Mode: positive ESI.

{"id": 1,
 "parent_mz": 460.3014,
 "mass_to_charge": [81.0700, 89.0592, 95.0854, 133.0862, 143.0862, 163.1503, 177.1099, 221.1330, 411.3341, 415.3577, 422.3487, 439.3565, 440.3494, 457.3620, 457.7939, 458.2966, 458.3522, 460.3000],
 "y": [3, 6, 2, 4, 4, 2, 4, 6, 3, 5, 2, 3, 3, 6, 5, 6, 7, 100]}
Low-mass fragments fit 133.0862 C6H13O3+, 95.0854 C7H11+, 89.0592 C4H9O2+, 81.0700 C6H9+. No confident formula. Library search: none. Observed at 7.0 min.

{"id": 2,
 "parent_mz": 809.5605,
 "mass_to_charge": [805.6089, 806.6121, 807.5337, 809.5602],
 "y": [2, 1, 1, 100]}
Tentative composition C40H82NaO14+. Another ion of the same compound would help confirm this. Observed at 7.0 min.

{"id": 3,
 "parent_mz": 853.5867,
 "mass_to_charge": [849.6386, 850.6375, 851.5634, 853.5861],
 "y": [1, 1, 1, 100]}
Tentative composition C42H86NaO15+. Another ion of the same compound would help confirm this. Observed at 7.0 min.

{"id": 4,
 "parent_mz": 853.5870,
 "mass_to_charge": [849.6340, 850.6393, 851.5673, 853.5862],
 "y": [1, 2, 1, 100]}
Tentative composition C42H86NaO15+. Another ion of the same compound would help confirm this. Observed at 7.0 min.

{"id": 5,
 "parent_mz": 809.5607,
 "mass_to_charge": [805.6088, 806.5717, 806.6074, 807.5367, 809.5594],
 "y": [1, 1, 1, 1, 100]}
Tentative composition C40H82NaO14+. Another ion of the same compound would help confirm this. Observed at 7.0 min.

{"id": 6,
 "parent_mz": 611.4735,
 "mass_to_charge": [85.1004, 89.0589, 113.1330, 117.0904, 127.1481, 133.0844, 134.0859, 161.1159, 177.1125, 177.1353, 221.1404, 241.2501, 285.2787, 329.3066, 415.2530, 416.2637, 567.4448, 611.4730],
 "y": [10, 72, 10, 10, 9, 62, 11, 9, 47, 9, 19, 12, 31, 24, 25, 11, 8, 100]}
[M+H]+ of C32H66O10; probably CCCCCCCCCCCCCCOCCOCCOCCOCCOCCOCCOCCOCCOCCO or a near isomer. Observed at 7.1 min.
Ranked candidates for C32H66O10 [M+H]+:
  CCCCCCCCCCCCCCOCCOCCOCCOCCOCCOCCOCCOCCOCCO, p=70%
  other, p=30%
Annotated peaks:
  85.1004 C6H13+
  89.0589 C4H9O2+
  113.1330 C8H17+
  117.0904 C6H13O2+
  127.1481 C9H19+
  177.1125 C8H17O4+
  285.2787 C18H37O2+
  415.2530 C18H39O10+ (loss of C14H28)
  567.4448 C30H63O9+ (loss of C2H4O)
  611.4730 precursor

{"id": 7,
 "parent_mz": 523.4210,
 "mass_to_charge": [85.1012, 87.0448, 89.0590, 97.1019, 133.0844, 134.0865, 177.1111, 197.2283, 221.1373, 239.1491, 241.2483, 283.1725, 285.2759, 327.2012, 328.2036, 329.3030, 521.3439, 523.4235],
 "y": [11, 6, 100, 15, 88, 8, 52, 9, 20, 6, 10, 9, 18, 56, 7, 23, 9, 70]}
Low-mass fragments fit 89.0590 C4H9O2+, 85.1012 C6H13+. No confident formula. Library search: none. Observed at 7.1 min.

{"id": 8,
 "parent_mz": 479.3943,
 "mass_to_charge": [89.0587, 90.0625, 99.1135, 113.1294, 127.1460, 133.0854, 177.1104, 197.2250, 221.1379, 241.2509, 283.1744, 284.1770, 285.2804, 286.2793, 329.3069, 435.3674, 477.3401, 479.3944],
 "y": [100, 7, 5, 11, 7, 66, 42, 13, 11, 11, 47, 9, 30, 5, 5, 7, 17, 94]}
C26H55O7+; most likely C26H54O7 as [M+H]+. No structure assigned. A better scan would help confirm this. Observed at 7.1 min.
Ranked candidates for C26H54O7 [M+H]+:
  3,6,9,12,15,18-Hexaoxadotriacontan-1-ol, CCCCCCCCCCCCCCOCCOCCOCCOCCOCCOCCO, p=18%
  CCCCCCCCCCOCCOCCOCCOCCOCCOCCCCCCO, p=3%
  other, p=79%
Annotated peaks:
  283.1744 C12H27O7+ (loss of C14H28)
  435.3674 C24H51O6+ (loss of C2H4O)
  479.3944 precursor

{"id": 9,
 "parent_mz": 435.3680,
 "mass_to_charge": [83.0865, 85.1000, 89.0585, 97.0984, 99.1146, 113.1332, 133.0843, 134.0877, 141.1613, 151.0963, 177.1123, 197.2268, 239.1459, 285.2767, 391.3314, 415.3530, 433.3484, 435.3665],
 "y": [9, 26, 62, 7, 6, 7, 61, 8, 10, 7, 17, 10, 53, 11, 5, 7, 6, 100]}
Tentative composition C24H51O6+. A better scan would help confirm this. Observed at 7.1 min.

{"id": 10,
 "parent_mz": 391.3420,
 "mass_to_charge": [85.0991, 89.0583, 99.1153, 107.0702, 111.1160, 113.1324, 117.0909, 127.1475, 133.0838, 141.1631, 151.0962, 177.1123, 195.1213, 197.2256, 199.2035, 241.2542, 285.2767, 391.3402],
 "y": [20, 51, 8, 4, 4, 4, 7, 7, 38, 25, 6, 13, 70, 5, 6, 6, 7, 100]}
The ion is C22H47O5+. A better scan would help confirm this. Observed at 7.2 min.

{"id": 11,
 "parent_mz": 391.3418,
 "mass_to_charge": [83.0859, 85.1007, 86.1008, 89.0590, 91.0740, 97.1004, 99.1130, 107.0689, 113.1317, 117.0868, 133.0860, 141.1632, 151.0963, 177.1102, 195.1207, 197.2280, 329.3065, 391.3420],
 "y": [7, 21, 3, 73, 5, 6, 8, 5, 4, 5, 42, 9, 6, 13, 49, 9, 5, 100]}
C22H47O5+; most likely C22H46O5 as [M+H]+. No structure assigned. A better scan would help confirm this. Observed at 7.2 min.
Ranked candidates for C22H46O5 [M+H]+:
  2-[2-[2-(2-tetradecoxyethoxy)ethoxy]ethoxy]ethanol, CCCCCCCCCCCCCCOCCOCCOCCOCCO, p=17%
  CCCCCCCCCCOCC(C)OCC(C)OCC(C)OCC(C)O, p=3%
  other, p=80%
Annotated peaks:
  83.0859 C6H11+
  85.1007 C6H13+
  97.1004 C7H13+
  113.1317 C8H17+
  141.1632 C10H21+
  151.0963 C6H15O4+
  391.3420 precursor

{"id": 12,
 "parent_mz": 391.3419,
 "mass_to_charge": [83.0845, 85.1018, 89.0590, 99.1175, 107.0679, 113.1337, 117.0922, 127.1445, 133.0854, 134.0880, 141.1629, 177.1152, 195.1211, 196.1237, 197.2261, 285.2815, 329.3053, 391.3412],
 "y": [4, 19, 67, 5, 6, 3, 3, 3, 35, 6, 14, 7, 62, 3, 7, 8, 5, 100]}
C22H47O5+; most likely C22H46O5 as [M+H]+. No structure assigned. A better scan would help confirm this. Observed at 7.2 min.
Ranked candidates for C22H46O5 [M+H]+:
  2-[2-[2-(2-tetradecoxyethoxy)ethoxy]ethoxy]ethanol, CCCCCCCCCCCCCCOCCOCCOCCOCCO, p=27%
  2-[2-[2-(2-tetradecan-6-yloxyethoxy)ethoxy]ethoxy]ethanol, CCCCCCCCC(CCCCC)OCCOCCOCCOCCO, p=5%
  1-[2-[2-[2-(2-hexoxyethoxy)ethoxy]ethoxy]ethoxy]octane, CCCCCCCCOCCOCCOCCOCCOCCCCCC, p=5%
  1-[2-[2-[2-(2-heptoxyethoxy)ethoxy]ethoxy]ethoxy]heptane, CCCCCCCOCCOCCOCCOCCOCCCCCCC, p=4%
  2-[2-[2-(2-tetradecan-4-yloxyethoxy)ethoxy]ethoxy]ethanol, CCCCCCCCCCC(CCC)OCCOCCOCCOCCO, p=3%
  other, p=56%
Annotated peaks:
  83.0845 C6H11+
  85.1018 C6H13+
  99.1175 C7H15+
  141.1629 C10H21+
  197.2261 C14H29+ (loss of C8H18O5)
  329.3053 C20H41O3+ (loss of C2H6O2)
  391.3412 precursor

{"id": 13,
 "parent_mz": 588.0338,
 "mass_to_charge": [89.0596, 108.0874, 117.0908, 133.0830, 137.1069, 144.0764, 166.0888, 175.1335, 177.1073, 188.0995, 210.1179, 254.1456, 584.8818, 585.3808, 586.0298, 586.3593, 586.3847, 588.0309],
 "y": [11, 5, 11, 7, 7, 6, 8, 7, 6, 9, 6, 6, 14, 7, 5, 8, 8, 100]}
Low-mass fragments fit 144.0764 C5H10N3O2+, 137.1069 C8H13N2+, 117.0908 C6H13O2+, 89.0596 C4H9O2+. No confident formula. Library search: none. Observed at 7.2 min.

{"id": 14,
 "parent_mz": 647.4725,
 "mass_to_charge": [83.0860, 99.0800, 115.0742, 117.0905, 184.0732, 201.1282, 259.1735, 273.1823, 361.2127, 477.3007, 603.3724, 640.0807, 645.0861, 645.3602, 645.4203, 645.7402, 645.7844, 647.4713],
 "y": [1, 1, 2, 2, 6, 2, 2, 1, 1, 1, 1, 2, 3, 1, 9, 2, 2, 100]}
Low-mass fragments fit 83.0860 C6H11+. No confident formula. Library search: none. Observed at 7.2 min.

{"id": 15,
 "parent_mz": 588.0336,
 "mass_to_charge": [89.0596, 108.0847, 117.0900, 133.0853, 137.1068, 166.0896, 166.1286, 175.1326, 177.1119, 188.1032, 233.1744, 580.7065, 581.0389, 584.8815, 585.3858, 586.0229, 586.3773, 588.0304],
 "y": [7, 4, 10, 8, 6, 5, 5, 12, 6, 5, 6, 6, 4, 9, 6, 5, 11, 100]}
Low-mass fragments fit 137.1068 C8H13N2+, 89.0596 C4H9O2+. No confident formula. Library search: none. Observed at 7.2 min.

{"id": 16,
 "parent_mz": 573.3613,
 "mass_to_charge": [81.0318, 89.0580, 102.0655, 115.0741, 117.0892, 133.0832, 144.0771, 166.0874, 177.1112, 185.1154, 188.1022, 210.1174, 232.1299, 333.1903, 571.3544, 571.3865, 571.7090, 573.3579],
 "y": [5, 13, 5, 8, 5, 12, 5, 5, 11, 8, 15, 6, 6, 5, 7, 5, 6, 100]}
Low-mass fragments fit 102.0655 C3H8N3O+. No confident formula. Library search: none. Observed at 7.2 min.

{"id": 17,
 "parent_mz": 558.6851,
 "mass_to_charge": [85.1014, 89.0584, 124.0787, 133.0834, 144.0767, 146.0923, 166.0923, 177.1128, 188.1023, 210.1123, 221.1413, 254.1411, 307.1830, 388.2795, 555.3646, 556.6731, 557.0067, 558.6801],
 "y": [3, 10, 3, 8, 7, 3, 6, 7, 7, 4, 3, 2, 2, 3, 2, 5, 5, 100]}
Low-mass fragments fit 146.0923 C5H12N3O2+, 85.1014 C6H13+. No confident formula. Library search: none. Observed at 7.3 min.

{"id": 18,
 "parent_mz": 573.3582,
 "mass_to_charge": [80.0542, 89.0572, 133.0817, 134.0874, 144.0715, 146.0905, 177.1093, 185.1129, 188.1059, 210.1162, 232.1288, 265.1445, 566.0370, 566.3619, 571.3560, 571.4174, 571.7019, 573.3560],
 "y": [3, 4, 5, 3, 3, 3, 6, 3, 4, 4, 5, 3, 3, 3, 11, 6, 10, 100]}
No confident formula. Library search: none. Observed at 7.3 min.

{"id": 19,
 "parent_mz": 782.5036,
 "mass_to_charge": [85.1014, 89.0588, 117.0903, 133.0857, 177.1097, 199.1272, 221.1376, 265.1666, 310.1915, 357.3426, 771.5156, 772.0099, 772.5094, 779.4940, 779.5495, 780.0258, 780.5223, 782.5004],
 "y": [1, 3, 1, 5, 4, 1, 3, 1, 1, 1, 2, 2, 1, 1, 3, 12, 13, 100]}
Low-mass fragments fit 133.0857 C6H13O3+, 85.1014 C6H13+. No confident formula. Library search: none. Observed at 7.3 min.

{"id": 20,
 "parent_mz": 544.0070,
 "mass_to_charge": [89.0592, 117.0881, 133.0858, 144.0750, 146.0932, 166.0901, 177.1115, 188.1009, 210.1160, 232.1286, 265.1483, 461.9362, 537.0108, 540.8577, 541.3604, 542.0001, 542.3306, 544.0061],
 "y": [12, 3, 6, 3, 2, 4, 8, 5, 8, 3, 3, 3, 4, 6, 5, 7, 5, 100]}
Low-mass fragments fit 133.0858 C6H13O3+, 89.0592 C4H9O2+. No confident formula. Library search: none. Observed at 7.3 min.

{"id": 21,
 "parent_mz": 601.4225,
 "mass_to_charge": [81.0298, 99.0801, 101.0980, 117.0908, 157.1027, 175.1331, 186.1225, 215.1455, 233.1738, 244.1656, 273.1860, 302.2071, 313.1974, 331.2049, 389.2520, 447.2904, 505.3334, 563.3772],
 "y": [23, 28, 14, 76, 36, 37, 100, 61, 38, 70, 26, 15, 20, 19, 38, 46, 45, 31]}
Low-mass fragments fit 117.0908 C6H13O2+, 99.0801 C6H11O+. No confident formula. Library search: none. Observed at 7.3 min.

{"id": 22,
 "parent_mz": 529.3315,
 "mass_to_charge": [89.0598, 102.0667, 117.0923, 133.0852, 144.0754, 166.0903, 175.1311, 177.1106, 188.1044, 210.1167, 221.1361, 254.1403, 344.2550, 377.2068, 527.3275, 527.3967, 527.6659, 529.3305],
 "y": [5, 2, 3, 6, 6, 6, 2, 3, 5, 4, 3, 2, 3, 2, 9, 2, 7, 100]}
Low-mass fragments fit 89.0598 C4H9O2+. No confident formula. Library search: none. Observed at 7.3 min.

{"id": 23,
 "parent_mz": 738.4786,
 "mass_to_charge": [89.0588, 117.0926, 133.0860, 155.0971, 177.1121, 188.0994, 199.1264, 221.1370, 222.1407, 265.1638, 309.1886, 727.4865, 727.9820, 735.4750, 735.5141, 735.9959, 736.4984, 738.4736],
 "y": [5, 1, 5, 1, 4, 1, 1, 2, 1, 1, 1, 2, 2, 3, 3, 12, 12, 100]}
Low-mass fragments fit 133.0860 C6H13O3+. No confident formula. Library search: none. Observed at 7.3 min.

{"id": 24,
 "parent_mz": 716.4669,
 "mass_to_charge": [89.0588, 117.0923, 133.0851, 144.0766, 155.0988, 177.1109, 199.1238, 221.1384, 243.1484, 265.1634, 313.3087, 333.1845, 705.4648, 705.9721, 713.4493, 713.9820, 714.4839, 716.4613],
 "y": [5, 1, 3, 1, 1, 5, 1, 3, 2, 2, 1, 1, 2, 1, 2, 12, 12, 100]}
Low-mass fragments fit 144.0766 C5H10N3O2+, 89.0588 C4H9O2+. No confident formula. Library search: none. Observed at 7.3 min.

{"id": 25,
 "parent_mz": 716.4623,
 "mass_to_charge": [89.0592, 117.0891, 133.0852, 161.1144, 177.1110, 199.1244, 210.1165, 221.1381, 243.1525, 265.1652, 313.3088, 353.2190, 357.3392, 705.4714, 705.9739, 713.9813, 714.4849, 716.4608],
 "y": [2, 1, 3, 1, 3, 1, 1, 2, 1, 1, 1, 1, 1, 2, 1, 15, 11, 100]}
Tentative composition C34H70NO12S+. A better scan would help confirm this. Observed at 7.3 min.
